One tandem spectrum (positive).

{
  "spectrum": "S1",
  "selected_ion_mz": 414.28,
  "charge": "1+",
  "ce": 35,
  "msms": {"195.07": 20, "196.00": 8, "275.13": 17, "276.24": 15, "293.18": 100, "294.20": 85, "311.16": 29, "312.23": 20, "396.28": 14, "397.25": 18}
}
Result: Tentative composition C22H40NO6+. The call may need more than this one scan. Eluted at 53.4 min.

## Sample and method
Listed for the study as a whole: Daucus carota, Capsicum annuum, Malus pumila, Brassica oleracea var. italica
MS platform: LTQ-FT (Thermo Fisher Scientific)
Sample: isolate: KDRI2022_SE62_KP006; tissue: fruit; organism: Solanum melongena
Title: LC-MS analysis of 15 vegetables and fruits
